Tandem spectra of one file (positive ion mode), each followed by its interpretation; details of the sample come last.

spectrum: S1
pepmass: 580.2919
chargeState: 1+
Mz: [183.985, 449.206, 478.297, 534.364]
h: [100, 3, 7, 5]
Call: Ion formula probably C28H47NNaO8S+. Retention time: 958 s.
Peak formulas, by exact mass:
- 478.297: C27H44NO4S+

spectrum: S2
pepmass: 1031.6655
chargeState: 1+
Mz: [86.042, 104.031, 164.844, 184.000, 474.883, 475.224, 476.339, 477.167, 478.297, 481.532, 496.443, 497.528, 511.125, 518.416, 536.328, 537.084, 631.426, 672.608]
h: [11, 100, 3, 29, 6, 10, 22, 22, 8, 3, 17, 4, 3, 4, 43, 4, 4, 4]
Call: Ion formula probably C48H102N2NaO15P2+. Another ion of the same compound would help confirm this. Retention time: 959 s.

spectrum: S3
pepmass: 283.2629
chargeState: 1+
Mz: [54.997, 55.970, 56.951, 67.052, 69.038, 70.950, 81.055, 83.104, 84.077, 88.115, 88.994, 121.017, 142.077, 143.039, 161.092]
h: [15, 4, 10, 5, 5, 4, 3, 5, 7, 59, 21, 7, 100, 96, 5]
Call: Ion formula probably C18H35O2+. Much of the strong signal is not assigned to this ion. Retention time: 959 s.

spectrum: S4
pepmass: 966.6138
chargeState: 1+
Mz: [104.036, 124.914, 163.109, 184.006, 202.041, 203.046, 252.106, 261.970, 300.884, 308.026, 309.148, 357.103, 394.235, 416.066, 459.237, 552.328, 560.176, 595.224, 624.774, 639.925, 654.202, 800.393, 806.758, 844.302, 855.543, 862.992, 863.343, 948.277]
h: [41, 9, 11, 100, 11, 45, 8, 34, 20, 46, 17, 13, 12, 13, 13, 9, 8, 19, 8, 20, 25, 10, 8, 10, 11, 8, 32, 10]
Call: Ion formula probably C56H90NO8P2+. Another ion of the same compound would help confirm this. Retention time: 954 s.
Peak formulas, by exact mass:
- 203.046: C8H12O4P+
- 309.148: C20H21O3+
- 595.224: C32H39NO6P2+•
- 855.543: C50H81O7P2+

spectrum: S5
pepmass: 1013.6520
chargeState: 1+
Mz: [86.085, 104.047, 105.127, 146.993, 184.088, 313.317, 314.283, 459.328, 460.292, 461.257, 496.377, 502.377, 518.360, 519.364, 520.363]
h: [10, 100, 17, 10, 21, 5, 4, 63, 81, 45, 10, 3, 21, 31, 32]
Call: Ion formula C48H100N2NaO14P2+; adduct and structure open. A better scan would help confirm this. Retention time: 957 s.
Peak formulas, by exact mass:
- 496.377: C32H50NO3+

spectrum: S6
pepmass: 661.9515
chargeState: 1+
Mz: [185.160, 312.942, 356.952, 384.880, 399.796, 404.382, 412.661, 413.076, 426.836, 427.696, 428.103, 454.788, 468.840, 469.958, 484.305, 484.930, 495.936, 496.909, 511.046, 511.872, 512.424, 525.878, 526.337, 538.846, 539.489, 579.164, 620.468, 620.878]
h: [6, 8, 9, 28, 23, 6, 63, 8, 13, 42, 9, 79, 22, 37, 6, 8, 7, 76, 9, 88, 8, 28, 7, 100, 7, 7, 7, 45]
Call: Reads as inorganic or metal-containing ion. Retention time: 958 s.

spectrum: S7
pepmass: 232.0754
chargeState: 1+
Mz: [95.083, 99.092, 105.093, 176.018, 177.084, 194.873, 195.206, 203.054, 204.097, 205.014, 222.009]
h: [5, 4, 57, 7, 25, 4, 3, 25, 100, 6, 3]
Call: Ion formula probably C16H10NO+. Another ion of the same compound would help confirm this. Much of the strong signal is not assigned to this ion. Retention time: 955 s.

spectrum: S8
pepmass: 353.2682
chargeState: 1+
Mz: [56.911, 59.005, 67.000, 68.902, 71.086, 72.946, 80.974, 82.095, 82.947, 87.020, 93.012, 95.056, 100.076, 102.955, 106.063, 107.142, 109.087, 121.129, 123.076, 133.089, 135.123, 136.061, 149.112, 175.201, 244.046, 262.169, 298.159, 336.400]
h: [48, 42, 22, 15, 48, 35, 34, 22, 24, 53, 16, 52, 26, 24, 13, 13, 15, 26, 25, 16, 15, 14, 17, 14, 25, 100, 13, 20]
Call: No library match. No confident formula. Retention time: 959 s.

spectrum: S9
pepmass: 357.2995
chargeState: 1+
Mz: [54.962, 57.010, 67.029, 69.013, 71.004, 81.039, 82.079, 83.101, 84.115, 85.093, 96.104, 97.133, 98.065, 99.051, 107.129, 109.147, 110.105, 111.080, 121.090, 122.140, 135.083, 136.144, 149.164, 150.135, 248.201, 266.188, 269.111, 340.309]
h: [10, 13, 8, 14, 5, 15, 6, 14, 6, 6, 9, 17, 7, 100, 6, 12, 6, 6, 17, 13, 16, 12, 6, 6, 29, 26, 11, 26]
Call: Ion formula probably C21H41O4+. A better scan would help confirm this. Much of the strong signal is not assigned to this ion. Retention time: 956 s.

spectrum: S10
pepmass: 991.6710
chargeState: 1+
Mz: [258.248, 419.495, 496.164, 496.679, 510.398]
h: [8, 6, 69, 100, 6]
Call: Ion formula C48H101N2O14P2+; adduct and structure open. A better scan would help confirm this. Much of the strong signal is not assigned to this ion. Retention time: 954 s.

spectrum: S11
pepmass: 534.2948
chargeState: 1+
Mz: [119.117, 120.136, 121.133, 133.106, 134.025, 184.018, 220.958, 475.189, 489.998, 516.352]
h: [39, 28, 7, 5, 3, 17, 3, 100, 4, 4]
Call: Ion formula C24H50KNO7P+; adduct and structure open. A better scan would help confirm this. Much of the strong signal is not assigned to this ion. Retention time: 955 s.

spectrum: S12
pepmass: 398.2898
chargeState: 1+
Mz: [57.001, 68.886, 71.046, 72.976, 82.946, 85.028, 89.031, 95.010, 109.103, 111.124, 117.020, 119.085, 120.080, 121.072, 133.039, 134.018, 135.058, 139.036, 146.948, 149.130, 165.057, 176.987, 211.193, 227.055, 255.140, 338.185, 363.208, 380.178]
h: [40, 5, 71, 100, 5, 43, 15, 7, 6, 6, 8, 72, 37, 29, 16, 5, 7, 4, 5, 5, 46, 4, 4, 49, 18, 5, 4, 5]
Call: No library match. No confident formula. Retention time: 958 s.

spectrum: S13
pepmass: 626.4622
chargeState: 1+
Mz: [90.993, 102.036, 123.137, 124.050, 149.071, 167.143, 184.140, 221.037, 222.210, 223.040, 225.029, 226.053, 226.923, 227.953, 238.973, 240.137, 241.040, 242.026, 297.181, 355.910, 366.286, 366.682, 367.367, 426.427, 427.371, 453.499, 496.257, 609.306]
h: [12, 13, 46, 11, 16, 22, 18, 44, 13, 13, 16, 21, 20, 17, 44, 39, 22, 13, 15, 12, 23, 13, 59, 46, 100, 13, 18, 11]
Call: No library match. No confident formula. Retention time: 955 s.

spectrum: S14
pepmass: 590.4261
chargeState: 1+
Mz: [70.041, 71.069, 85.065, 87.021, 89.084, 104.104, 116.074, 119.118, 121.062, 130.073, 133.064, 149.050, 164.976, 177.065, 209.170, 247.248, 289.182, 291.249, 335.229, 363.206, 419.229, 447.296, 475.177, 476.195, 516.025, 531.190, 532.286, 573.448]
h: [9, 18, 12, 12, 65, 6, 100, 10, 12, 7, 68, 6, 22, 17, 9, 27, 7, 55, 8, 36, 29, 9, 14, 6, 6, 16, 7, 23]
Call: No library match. No confident formula. Retention time: 953 s.

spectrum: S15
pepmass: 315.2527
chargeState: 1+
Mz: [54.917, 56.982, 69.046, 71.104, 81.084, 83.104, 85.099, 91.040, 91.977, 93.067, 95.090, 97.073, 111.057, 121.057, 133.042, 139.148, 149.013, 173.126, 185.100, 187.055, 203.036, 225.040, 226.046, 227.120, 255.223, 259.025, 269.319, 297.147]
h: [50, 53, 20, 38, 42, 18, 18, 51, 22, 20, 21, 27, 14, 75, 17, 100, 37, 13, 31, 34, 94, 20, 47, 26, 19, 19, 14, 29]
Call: Ion formula probably C18H35O4+. Much of the strong signal is not assigned to this ion. Retention time: 952 s.

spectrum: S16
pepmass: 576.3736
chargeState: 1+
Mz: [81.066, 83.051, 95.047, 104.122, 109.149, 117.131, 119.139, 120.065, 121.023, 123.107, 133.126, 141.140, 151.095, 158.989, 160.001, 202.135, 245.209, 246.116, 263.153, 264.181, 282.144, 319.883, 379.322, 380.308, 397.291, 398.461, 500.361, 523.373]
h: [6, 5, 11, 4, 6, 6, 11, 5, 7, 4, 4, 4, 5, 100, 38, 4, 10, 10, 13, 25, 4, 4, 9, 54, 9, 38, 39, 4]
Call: Ion formula C29H54NO10+; adduct and structure open. A better scan would help confirm this. Retention time: 956 s.

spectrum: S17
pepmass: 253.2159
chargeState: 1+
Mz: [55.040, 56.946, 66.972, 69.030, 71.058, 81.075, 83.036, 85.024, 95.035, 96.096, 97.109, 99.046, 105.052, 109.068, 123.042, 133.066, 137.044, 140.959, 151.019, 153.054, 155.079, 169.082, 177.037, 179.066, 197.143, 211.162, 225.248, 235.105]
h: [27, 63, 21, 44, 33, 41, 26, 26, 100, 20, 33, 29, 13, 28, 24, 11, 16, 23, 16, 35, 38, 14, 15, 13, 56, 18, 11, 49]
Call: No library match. No confident formula. Retention time: 953 s.

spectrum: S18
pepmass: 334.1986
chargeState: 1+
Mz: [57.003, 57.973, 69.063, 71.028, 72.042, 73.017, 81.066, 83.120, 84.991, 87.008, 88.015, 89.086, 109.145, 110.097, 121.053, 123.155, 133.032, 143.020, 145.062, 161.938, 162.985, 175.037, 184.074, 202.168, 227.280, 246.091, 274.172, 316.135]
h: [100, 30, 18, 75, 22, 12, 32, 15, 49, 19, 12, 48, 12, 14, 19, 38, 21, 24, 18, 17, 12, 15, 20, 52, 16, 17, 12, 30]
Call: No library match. No confident formula. Retention time: 953 s.

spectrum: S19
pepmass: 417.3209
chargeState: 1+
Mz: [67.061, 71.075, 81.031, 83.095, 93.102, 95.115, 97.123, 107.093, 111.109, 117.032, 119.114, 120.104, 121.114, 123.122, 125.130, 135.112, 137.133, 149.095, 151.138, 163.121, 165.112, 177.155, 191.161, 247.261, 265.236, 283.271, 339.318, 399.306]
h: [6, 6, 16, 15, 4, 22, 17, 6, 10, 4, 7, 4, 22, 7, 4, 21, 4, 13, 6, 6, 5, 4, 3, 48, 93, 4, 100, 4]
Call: Ion formula C23H45O6+; adduct and structure open. A better scan would help confirm this. Much of the strong signal is not assigned to this ion. Retention time: 953 s.

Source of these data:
Organism: Homo sapiens
Mass spectrometer: Orbitrap Eclipse
Preparation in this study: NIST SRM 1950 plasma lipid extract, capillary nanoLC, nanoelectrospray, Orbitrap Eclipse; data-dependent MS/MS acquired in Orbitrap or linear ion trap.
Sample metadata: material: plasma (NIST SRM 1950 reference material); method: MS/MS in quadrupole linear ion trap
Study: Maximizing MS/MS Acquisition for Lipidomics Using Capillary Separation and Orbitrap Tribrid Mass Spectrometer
